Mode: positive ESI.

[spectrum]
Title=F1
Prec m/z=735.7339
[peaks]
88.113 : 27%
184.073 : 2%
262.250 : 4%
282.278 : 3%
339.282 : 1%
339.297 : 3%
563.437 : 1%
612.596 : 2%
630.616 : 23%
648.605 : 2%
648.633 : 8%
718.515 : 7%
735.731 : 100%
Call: By mass alone: 88.113 C5H14N+. Tentative formulas, best first: C47H95N2O3+ (score 0.15, explains 45%). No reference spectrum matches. Retention 514 s.

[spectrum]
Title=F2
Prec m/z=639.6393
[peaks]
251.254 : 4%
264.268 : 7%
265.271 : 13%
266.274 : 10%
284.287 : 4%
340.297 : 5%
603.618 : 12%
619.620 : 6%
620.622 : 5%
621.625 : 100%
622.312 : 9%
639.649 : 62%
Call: Losses from the precursor: 2 H2O to 603.618. Tentative formulas, best first: C40H83N2O3+ (score 0.89, explains 54%). The first would be C40H82N2O3 as [M+H]+. Under C40H83N2O3+: assigned ions: 621.625 C40H81N2O2+, 603.618 C40H79N2O+, 264.268 C18H34N+. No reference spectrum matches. Retention 526 s.

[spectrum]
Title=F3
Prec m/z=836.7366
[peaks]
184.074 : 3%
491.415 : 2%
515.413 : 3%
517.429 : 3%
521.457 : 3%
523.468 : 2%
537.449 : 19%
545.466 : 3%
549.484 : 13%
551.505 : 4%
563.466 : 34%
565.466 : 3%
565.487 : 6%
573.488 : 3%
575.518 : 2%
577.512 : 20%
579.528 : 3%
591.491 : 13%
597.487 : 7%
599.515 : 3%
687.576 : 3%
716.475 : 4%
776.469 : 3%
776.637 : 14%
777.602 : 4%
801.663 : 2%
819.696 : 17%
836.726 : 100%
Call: Ion formula probably C51H98NO7+. Retention 560 s.

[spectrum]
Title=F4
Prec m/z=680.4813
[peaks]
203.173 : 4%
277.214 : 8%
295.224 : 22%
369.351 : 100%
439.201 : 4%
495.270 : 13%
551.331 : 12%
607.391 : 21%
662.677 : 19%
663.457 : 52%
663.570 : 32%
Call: [M+NH4]+ of C42H63O4P; best candidate, uncertain: Tris(2,4-di-tert-butylphenyl)phosphate, CC(C)(C)c1ccc(OP(=O)(Oc2ccc(C(C)(C)C)cc2C(C)(C)C)Oc2ccc(C(C)(C)C)cc2C(C)(C)C)c(C(C)(C)C)c1. Retention 566 s.
Ranked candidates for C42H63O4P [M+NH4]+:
- Tris(2,4-di-tert-butylphenyl)phosphate, CC(C)(C)c1ccc(OP(=O)(Oc2ccc(C(C)(C)C)cc2C(C)(C)C)Oc2ccc(C(C)(C)C)cc2C(C)(C)C)c(C(C)(C)C)c1, p=61%
- tris(3,5-ditert-butylphenyl) phosphate, CC(C)(C)c1cc(OP(=O)(Oc2cc(C(C)(C)C)cc(C(C)(C)C)c2)Oc2cc(C(C)(C)C)cc(C(C)(C)C)c2)cc(C(C)(C)C)c1, p=4%
- something else, p=35%
Peaks:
- m/z 663.457 C42H64O4P+
- m/z 607.391 C38H56O4P+
- m/z 551.331 C34H48O4P+
- m/z 439.201 C26H32O4P+
- m/z 369.351 C27H45+

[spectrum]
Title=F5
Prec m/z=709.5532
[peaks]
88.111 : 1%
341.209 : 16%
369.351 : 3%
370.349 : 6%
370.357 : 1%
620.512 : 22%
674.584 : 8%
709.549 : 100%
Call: Probably CE 20:5;O, C47H74O3, as [M+Na]+. This ion alone may not settle the call. Retention 566 s.
Peaks:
- m/z 709.549 C47H74NaO3+ precursor
- m/z 620.512 C40H69NaO3+•

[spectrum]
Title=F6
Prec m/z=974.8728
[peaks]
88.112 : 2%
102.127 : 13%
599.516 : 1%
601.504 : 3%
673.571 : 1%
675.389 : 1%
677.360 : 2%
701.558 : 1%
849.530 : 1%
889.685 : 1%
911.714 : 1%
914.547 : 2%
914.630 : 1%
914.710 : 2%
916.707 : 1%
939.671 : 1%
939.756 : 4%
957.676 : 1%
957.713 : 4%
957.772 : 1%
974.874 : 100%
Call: By mass alone: 102.127 C6H16N+, 88.112 C5H14N+. Formula: undetermined. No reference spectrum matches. Retention 578 s.

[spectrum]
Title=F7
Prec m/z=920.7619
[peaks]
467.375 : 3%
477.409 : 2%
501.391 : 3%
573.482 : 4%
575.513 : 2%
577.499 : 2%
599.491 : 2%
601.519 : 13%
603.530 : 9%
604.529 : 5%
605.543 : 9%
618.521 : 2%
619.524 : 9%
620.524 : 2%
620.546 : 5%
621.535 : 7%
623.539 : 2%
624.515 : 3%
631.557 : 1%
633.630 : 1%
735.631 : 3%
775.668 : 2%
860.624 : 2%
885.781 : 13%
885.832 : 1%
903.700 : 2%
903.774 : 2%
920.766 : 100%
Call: Ion formula probably C59H100NO6+. The selected precursor is its M+2 isotope peak. Retention 586 s.

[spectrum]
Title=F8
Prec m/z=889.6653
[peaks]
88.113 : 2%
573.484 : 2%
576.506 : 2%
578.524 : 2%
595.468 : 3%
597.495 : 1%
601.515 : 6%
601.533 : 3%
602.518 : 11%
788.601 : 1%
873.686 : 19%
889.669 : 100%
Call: Ion formula probably C55H94KO6+. This ion alone may not settle the call. Retention 593 s.
Peaks:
- m/z 889.669 C55H94KO6+ precursor
- m/z 602.518 C41H71K+•

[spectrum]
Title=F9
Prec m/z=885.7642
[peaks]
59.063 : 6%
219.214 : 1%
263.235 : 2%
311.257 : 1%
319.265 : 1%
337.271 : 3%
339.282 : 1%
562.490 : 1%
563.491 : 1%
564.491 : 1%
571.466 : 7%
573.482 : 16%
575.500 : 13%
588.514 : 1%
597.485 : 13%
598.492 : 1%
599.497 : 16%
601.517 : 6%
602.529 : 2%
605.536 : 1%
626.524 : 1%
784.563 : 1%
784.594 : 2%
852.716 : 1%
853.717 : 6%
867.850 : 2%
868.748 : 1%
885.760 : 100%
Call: Ion formula probably C55H101N2O6+. This ion alone may not settle the call. Retention 603 s.
Peaks:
- m/z 885.760 C55H101N2O6+ precursor
- m/z 853.717 C54H95NO6+•
- m/z 602.529 C39H70O4+•
- m/z 599.497 C34H67N2O6+
- m/z 573.482 C32H65N2O6+
- m/z 571.466 C32H63N2O6+
- m/z 339.282 C23H35N2+
- m/z 337.271 C16H37N2O5+
- m/z 319.265 C21H35O2+
- m/z 311.257 C19H35O3+
- m/z 263.235 C13H31N2O3+

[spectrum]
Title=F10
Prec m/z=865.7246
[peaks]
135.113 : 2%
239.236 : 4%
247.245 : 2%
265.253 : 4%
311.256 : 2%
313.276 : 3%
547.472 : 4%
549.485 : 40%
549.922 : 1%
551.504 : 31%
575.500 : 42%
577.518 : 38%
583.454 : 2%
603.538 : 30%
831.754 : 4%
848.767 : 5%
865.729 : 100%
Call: Ion formula probably C54H98NaO6+. Retention 623 s.
Peaks:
- m/z 865.729 C54H98NaO6+ precursor
- m/z 603.538 C39H71O4+
- m/z 313.276 C19H37O3+
- m/z 265.253 C18H33O+
- m/z 239.236 C16H31O+

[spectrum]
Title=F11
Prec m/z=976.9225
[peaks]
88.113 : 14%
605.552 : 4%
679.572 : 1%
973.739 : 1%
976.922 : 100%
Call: Ion formula probably C62H122NO6+. A better scan would help confirm this. Retention 668 s.
Peaks:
- m/z 976.922 C62H122NO6+ precursor
- m/z 605.552 C39H73O4+

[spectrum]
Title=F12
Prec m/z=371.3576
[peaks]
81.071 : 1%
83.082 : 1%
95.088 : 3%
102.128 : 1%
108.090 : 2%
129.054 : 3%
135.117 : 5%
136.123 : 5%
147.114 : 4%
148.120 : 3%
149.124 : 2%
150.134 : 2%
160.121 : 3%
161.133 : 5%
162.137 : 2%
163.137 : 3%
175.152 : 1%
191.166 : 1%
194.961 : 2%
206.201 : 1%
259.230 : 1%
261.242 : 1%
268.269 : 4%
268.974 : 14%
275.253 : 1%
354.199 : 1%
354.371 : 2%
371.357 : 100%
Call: By mass alone: 161.133 C12H17+, 135.117 C10H15+, 102.128 C6H16N+, 81.071 C6H9+. Formula: undetermined. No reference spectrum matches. Retention 684 s.

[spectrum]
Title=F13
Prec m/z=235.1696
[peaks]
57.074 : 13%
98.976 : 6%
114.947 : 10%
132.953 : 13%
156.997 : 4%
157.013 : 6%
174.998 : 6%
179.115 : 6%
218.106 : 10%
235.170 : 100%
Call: Ion formula probably C15H23O2+. A better scan would help confirm this. Retention 694 s.

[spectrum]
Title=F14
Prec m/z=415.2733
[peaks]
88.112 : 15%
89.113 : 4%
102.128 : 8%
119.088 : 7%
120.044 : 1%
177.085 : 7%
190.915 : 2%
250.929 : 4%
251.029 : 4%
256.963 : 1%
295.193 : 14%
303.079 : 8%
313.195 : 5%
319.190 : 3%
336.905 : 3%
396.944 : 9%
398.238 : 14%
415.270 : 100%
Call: By mass alone: 102.128 C6H16N+, 88.112 C5H14N+. Tentative formulas, best first: C28H35N2O+ (score 0.27, explains 42%). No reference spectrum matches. Retention 705 s.

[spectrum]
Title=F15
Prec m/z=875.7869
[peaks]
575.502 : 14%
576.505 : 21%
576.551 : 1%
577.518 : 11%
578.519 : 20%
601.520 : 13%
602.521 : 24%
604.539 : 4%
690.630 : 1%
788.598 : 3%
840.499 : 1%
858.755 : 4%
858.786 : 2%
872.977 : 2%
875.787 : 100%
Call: The ion is C55H104NO6+. The selected precursor is its M+1 isotope peak. Retention 755 s.

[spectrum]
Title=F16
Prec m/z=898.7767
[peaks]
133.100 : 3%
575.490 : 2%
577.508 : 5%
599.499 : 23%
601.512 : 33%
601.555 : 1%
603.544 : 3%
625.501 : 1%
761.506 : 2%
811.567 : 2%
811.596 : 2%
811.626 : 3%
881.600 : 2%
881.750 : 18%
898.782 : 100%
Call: Ion formula probably C55H105NNaO6+. This ion alone may not settle the call. Retention 765 s.
Peaks:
- m/z 898.782 C55H105NNaO6+ precursor
- m/z 601.512 C37H70NaO4+
- m/z 599.499 C37H68NaO4+
- m/z 133.100 C10H13+

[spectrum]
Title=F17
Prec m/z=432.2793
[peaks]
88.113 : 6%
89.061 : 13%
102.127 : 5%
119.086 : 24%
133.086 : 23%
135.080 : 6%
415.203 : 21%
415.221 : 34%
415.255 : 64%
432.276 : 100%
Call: Losses from the precursor: NH3 to 415.255. By mass alone: 119.086 C9H11+, 102.127 C6H16N+, 88.113 C5H14N+. Formula: undetermined. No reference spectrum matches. Retention 892 s.

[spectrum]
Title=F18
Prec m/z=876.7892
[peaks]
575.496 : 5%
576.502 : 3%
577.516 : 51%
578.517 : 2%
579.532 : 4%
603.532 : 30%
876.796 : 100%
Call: Ion formula probably C55H104NO6+. Retention 900 s.

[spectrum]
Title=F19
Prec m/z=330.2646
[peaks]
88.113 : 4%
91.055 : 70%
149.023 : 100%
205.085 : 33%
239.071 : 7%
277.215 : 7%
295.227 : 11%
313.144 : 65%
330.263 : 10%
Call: The ion is C18H36NO4+. Retention 951 s.

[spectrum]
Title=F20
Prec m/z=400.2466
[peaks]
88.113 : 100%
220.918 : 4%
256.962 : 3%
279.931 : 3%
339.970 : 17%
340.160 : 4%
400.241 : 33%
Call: By mass alone: 88.113 C5H14N+. Tentative formulas, best first: C24H34NO4+ (score 0.31, explains 39%). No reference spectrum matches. Retention 1013 s.

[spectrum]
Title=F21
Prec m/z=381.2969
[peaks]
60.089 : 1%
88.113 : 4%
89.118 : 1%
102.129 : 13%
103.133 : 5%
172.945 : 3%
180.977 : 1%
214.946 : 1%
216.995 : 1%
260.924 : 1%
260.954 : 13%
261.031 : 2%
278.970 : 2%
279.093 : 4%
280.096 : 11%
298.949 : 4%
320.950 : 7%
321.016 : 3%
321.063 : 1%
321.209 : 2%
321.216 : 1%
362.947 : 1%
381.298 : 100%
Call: By mass alone: 102.129 C6H16N+, 88.113 C5H14N+. Formula: undetermined. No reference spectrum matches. Retention 1059 s.

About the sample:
Source: Homo sapiens
Clinical group: metabolic syndrome
Time: visit 1
Material: plasma
Dataset: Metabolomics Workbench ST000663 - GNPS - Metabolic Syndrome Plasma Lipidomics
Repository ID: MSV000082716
